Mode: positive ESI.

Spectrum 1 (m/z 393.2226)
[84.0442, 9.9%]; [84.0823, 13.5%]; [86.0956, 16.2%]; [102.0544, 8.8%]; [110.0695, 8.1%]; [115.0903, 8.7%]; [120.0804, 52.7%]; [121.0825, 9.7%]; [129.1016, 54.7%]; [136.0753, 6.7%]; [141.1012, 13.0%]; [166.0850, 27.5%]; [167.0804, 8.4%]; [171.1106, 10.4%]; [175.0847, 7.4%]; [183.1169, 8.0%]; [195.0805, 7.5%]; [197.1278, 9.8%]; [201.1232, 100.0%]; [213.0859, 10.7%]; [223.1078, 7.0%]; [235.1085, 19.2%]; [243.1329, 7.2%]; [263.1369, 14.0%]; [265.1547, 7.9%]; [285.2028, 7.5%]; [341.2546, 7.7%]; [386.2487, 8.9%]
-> Low-mass fragments fit 136.0753 C8H10NO+, 120.0804 C8H10N+, 102.0544 C4H8NO2+, 86.0956 C5H12N+, 84.0442 C4H6NO+. Commonly read as 120.0804 (phenylalanine immonium), 86.0956 (leucine or isoleucine immonium), though other structures fit. Candidate ion formulas, none certain: C17H33N2O8+ 0.28. Retention 3.7 min.

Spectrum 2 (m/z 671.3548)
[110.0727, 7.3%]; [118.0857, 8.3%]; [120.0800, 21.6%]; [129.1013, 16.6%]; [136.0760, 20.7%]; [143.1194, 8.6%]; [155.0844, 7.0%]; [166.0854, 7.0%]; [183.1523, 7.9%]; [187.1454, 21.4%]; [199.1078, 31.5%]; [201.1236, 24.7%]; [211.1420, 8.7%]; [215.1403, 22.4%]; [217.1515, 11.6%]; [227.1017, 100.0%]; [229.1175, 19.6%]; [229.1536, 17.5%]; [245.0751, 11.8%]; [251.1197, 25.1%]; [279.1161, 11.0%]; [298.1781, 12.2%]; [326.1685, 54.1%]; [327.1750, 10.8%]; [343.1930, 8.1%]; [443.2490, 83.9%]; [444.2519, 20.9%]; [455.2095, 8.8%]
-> Low-mass fragments fit 155.0844 C12H11+, 136.0760 C8H10NO+, 120.0800 C8H10N+, 118.0857 C5H12NO2+. Commonly read as 136.0760 (tyrosine immonium), 120.0800 (phenylalanine immonium), though other structures fit. Retention 3.7 min.

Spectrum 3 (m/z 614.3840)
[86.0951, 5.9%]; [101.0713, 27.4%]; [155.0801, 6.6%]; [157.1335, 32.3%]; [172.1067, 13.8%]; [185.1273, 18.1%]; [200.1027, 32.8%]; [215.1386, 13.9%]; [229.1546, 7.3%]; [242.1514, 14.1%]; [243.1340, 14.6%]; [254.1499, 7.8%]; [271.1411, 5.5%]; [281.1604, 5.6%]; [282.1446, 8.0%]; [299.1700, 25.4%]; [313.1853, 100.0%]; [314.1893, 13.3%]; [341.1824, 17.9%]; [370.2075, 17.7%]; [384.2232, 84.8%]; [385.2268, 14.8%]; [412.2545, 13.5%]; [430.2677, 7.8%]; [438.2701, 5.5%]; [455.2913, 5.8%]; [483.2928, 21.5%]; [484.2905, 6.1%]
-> [M+H]+ of C28H51N7O8; a weak lead is CCC(C)C(NC(=O)C(NC(=O)C(C)NC(=O)C(C)N)C(C)C)C(=O)NC(CCC(N)=O)C(=O)NC(CC(C)C)C(=O)O or something close to it. Likely class: Carboxylic acids and derivatives. Retention 3.7 min.
Annotated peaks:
  438.2701 = C21H36N5O5+
  412.2545 = C19H34N5O5+
  384.2232 = C17H30N5O5+
  370.2075 = C16H28N5O5+
  281.1604 = C13H21N4O3+
  254.1499 = C12H20N3O3+
  229.1546 = C11H21N2O3+
  215.1386 = C10H19N2O3+
  200.1027 = C8H14N3O3+
  185.1273 = C9H17N2O2+
  172.1067 = C7H14N3O2+
  157.1335 = C8H17N2O+
  101.0713 = C4H9N2O+

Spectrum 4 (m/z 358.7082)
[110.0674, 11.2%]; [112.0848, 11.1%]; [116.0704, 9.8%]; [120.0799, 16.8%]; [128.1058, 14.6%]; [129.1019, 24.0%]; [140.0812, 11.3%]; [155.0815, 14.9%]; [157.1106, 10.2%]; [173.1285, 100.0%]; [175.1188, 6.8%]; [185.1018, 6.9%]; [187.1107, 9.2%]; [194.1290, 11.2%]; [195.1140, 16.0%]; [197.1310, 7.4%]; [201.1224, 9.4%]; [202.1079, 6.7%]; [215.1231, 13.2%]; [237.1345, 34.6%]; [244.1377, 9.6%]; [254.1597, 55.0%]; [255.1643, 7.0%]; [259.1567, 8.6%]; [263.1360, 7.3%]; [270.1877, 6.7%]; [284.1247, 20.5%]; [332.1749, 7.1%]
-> Low-mass fragments fit 140.0812 C6H10N3O+, 129.1019 C6H13N2O+, 120.0799 C8H10N+, 116.0704 C5H10NO2+. Commonly read as 120.0799 (phenylalanine immonium), though other structures fit. Retention 3.7 min.

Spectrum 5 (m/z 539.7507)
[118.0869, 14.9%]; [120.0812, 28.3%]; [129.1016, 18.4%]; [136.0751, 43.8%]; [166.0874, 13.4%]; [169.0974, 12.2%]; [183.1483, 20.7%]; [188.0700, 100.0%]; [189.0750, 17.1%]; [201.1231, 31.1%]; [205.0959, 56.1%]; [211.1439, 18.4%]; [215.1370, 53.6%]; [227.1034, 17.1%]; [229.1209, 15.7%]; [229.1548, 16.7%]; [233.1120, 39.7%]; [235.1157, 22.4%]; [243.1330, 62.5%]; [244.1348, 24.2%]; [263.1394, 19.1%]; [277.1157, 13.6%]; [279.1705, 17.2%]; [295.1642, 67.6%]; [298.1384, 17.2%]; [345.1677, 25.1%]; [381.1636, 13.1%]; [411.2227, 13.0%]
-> Low-mass fragments fit 120.0812 C8H10N+. Commonly read as 120.0812 (phenylalanine immonium), though other structures fit. Retention 3.7 min.

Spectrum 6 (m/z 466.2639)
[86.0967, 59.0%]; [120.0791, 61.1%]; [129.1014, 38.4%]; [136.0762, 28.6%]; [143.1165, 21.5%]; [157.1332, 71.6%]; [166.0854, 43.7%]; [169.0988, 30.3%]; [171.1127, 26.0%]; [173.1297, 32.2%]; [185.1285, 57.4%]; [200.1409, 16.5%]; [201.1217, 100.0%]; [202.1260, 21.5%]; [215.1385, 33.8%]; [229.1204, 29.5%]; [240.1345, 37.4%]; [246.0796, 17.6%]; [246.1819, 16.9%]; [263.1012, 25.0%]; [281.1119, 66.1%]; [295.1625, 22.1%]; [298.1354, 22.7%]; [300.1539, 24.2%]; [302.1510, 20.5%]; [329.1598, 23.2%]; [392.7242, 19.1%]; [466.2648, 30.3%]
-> Low-mass fragments fit 157.1332 C8H17N2O+, 86.0967 C5H12N+. Commonly read as 86.0967 (leucine or isoleucine immonium), though other structures fit. Retention 3.7 min.

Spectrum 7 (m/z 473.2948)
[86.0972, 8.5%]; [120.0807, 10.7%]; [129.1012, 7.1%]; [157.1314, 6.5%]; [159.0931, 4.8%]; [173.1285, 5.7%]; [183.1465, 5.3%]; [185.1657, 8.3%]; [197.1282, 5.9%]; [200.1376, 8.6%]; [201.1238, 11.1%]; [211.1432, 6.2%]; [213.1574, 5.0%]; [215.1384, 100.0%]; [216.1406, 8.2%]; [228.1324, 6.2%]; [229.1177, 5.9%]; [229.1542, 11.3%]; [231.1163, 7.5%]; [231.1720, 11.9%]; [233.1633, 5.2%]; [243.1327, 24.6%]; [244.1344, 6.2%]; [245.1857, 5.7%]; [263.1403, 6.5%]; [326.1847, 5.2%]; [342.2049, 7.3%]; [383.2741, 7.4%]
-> Likely formula C22H40N4O7 ([M+H]+, ion C22H41N4O7+). This scan alone may not settle the call. Retention 3.7 min.
Annotated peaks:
  342.2049 = C21H28NO3+
  326.1847 = C19H24N3O2+
  245.1857 = C12H25N2O3+
  243.1327 = C11H19N2O4+
  233.1633 = C14H21N2O+
  231.1720 = C14H21N3+•
  231.1163 = C18H15+
  229.1542 = C11H21N2O3+
  229.1177 = C10H17N2O4+
  215.1384 = C10H19N2O3+
  211.1432 = C11H19N2O2+
  201.1238 = C9H17N2O3+
  197.1282 = C10H17N2O2+
  173.1285 = C8H17N2O2+
  129.1012 = C6H13N2O+
  120.0807 = C8H10N+
  86.0972 = C5H12N+

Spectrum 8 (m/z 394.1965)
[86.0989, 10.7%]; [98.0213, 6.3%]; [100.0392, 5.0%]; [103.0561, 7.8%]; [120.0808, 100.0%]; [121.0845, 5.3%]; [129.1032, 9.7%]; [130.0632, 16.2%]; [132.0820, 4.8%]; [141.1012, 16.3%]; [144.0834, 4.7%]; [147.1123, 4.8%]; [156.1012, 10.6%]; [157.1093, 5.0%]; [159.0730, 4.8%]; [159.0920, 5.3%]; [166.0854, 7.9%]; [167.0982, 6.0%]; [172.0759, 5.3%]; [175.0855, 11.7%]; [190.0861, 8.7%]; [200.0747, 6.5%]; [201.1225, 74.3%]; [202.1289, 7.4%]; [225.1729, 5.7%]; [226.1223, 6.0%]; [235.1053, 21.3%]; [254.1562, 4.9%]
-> [M+H]+ of C19H27N3O6; a weak lead is Leu-Phe-Asp, CC(C)CC(N)C(=O)NC(Cc1ccccc1)C(=O)NC(CC(=O)O)C(=O)O or something close to it. Retention 3.7 min.
Annotated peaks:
  226.1223 = C15H16NO+
  201.1225 = C9H17N2O3+
  190.0861 = C11H12NO2+
  175.0855 = C10H11N2O+
  172.0759 = C11H10NO+
  166.0854 = C9H12NO2+
  159.0920 = C10H11N2+
  156.1012 = C8H14NO2+
  147.1123 = C6H15N2O2+
  141.1012 = C7H13N2O+
  120.0808 = C8H10N+
  100.0392 = C4H6NO2+

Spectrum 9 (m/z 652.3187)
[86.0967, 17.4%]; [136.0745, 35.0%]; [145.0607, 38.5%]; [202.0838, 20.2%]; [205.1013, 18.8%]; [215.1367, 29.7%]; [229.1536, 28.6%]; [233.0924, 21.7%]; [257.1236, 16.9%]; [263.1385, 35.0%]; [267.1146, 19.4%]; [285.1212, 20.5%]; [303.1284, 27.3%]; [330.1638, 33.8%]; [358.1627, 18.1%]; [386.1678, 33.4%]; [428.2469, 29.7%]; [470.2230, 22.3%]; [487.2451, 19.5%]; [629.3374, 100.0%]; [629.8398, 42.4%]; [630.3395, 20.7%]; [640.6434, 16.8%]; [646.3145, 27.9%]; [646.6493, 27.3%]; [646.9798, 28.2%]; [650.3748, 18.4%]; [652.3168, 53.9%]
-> Low-mass fragments fit 145.0607 C5H9N2O3+, 86.0967 C5H12N+. Commonly read as 86.0967 (leucine or isoleucine immonium), though other structures fit. Retention 3.7 min.

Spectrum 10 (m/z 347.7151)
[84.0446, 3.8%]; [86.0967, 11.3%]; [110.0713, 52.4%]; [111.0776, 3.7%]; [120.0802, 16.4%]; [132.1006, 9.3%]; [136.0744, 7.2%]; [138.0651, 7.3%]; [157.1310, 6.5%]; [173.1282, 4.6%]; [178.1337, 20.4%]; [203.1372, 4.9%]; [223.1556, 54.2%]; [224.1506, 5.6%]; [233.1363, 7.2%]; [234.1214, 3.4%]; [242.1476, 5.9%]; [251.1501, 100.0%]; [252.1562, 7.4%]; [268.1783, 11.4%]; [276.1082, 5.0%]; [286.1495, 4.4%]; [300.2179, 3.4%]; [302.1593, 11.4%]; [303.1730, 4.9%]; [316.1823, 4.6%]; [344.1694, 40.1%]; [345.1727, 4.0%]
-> Low-mass fragments fit 138.0651 C6H8N3O+, 120.0802 C8H10N+, 86.0967 C5H12N+. Commonly read as 120.0802 (phenylalanine immonium), though other structures fit. Retention 3.8 min.

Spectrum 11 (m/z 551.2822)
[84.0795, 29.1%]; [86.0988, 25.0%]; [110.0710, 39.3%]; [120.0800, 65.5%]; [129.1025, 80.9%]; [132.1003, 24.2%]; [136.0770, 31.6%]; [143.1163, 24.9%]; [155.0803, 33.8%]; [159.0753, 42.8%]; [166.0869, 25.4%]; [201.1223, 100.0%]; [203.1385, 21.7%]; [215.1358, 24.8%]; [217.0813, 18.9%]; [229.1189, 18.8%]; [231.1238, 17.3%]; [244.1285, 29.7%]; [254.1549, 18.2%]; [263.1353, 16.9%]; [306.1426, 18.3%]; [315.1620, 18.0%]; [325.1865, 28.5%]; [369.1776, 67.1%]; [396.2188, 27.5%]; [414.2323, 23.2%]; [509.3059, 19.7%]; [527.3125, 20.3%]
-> Likely formula C25H38N6O8 ([M+H]+, ion C25H39N6O8+). This scan alone may not settle the call. Retention 3.8 min.
Annotated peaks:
  414.2323 = C18H32N5O6+
  315.1620 = C8H23N6O7+
  263.1353 = C9H19N4O5+
  244.1285 = C10H18N3O4+
  231.1238 = C12H15N4O+
  217.0813 = C8H13N2O5+
  203.1385 = C9H19N2O3+
  201.1223 = C9H17N2O3+
  159.0753 = C6H11N2O3+
  155.0803 = C7H11N2O2+
  129.1025 = C6H13N2O+
  120.0800 = C8H10N+
  110.0710 = C5H8N3+

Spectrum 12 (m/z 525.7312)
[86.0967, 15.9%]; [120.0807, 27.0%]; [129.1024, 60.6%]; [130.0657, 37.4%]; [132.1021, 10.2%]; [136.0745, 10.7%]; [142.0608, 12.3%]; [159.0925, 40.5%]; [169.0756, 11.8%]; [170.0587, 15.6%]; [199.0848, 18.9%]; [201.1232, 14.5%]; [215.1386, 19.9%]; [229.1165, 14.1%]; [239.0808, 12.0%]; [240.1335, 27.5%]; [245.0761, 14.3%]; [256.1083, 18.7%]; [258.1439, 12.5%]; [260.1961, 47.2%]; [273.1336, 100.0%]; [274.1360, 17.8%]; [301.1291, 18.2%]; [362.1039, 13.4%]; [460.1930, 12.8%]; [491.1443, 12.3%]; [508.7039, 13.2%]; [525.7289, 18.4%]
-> Neutral losses: NH3 to 508.7039. Low-mass fragments fit 142.0608 C5H8N3O2+, 132.1021 C6H14NO2+, 129.1024 C6H13N2O+, 120.0807 C8H10N+, 86.0967 C5H12N+. Commonly read as 120.0807 (phenylalanine immonium), 86.0967 (leucine or isoleucine immonium), though other structures fit. Retention 3.8 min.

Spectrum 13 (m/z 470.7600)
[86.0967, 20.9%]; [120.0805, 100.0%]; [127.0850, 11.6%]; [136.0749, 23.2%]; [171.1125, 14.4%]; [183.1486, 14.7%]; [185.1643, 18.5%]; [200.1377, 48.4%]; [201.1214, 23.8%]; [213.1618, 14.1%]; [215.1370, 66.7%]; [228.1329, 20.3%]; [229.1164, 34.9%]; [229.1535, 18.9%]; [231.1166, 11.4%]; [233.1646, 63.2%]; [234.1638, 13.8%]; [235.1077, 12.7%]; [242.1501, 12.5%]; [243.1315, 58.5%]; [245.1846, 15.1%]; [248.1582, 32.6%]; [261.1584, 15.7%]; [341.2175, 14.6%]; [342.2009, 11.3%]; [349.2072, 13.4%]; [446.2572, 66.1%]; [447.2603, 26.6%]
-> Low-mass fragments fit 171.1125 C8H15N2O2+, 120.0805 C8H10N+, 86.0967 C5H12N+. Commonly read as 120.0805 (phenylalanine immonium), 86.0967 (leucine or isoleucine immonium), though other structures fit. Retention 3.8 min.

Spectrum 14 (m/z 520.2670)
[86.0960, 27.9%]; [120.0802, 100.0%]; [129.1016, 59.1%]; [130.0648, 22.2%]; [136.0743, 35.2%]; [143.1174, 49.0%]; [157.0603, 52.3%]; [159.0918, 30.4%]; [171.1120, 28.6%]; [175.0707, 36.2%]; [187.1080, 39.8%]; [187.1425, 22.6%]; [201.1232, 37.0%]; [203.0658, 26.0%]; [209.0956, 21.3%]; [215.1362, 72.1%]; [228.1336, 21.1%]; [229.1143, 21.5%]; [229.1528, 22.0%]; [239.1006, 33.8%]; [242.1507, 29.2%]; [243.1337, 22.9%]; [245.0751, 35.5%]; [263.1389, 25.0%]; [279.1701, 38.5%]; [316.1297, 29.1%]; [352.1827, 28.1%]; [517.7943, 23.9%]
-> Low-mass fragments fit 159.0918 C10H11N2+, 157.0603 C6H9N2O3+, 130.0648 C9H8N+, 120.0802 C8H10N+, 86.0960 C5H12N+. Commonly read as 159.0918 (tryptophan immonium), 130.0648 (indole methylene), 120.0802 (phenylalanine immonium), though other structures fit. Retention 3.8 min.

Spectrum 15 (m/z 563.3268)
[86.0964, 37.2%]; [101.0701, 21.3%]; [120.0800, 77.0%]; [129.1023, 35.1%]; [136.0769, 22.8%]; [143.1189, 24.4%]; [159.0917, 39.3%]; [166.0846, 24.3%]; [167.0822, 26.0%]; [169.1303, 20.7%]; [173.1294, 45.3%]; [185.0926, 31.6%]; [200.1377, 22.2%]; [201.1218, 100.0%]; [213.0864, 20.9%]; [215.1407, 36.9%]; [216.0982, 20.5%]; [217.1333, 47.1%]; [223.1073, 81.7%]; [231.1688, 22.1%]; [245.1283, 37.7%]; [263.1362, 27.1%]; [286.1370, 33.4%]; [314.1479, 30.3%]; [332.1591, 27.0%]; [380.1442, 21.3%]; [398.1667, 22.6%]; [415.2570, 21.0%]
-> Low-mass fragments fit 159.0917 C10H11N2+, 129.1023 C6H13N2O+, 120.0800 C8H10N+, 101.0701 C4H9N2O+, 86.0964 C5H12N+. Commonly read as 159.0917 (tryptophan immonium), 120.0800 (phenylalanine immonium), 86.0964 (leucine or isoleucine immonium), though other structures fit. Retention 3.8 min.

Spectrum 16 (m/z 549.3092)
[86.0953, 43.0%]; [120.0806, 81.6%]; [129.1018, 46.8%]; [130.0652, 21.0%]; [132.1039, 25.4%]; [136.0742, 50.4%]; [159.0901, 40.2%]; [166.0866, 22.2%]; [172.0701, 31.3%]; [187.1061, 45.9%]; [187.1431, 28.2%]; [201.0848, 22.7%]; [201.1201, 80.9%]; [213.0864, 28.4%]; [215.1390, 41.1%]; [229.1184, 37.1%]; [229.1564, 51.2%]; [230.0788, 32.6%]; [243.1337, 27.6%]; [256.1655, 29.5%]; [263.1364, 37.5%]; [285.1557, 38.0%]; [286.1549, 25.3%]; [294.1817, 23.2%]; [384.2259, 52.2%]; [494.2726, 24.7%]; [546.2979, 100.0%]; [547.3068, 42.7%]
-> Low-mass fragments fit 166.0866 C9H12NO2+, 130.0652 C9H8N+, 120.0806 C8H10N+. Commonly read as 130.0652 (indole methylene), 120.0806 (phenylalanine immonium), though other structures fit. Retention 3.8 min.

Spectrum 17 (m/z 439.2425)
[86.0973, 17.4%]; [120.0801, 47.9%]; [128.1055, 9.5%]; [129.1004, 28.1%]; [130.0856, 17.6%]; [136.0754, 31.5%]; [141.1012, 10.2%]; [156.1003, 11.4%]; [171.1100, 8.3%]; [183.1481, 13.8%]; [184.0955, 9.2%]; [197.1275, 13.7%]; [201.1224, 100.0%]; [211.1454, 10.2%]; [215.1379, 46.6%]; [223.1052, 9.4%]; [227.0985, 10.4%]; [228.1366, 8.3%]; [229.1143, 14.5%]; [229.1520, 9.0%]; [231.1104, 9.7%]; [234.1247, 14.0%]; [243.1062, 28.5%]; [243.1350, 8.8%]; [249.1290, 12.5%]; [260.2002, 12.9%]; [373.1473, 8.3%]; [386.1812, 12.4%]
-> Best ion formula, uncertain: C22H35N2O7+. This scan alone may not settle the call. Retention 3.8 min.
Annotated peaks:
  260.2002 = C17H26NO+
  234.1247 = C14H18O3+•
  228.1366 = C15H18NO+
  215.1379 = C10H19N2O3+
  201.1224 = C9H17N2O3+
  197.1275 = C10H17N2O2+
  184.0955 = C9H14NO3+
  183.1481 = C10H19N2O+
  141.1012 = C7H13N2O+
  136.0754 = C8H10NO+
  130.0856 = C6H12NO2+
  120.0801 = C8H10N+

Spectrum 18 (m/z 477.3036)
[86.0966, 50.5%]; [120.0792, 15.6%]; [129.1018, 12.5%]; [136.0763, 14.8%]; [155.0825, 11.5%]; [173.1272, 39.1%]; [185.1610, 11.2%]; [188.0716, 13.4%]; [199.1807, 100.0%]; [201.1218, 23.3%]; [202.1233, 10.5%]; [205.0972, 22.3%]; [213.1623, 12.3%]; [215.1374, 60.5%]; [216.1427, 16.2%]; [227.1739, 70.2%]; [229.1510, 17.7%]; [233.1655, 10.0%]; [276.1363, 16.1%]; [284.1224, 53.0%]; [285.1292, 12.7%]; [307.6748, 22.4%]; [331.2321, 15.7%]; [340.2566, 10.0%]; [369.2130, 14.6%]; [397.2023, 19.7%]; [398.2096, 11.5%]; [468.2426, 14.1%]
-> Low-mass fragments fit 86.0966 C5H12N+. Commonly read as 86.0966 (leucine or isoleucine immonium), though other structures fit. Retention 3.8 min.

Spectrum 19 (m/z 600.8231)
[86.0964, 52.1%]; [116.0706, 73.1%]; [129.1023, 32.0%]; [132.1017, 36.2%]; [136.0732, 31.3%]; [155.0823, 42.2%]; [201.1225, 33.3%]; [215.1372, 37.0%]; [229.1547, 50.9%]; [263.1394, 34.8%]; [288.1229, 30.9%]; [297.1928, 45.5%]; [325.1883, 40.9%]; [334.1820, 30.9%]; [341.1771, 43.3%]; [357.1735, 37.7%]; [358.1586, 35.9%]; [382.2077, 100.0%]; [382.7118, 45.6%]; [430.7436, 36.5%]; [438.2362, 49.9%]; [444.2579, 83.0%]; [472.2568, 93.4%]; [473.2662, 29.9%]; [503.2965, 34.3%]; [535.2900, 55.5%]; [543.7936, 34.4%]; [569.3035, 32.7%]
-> Low-mass fragments fit 132.1017 C6H14NO2+, 129.1023 C6H13N2O+, 116.0706 C5H10NO2+, 86.0964 C5H12N+. Commonly read as 86.0964 (leucine or isoleucine immonium), though other structures fit. Retention 3.8 min.

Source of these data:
Organism: Homo sapiens
MS platform: maXis
Preparation in this study: Sputum extracted with ethyl acetate then methanol, diluted in methanol with ampicillin internal standard; Bruker maXis Impact II LC-MS/MS, Kinetex C18 UPLC column, 14 min water-acetonitrile gradient.
This injection: clinical group: cystic fibrosis; material: sputum; method: Bruker maXis Impact II, C18 reversed-phase LC-MS/MS; extract: ethyl acetate and methanol
Dataset: Longitudinal CF Sputum Samples
Keywords: Cystic Fibrosis
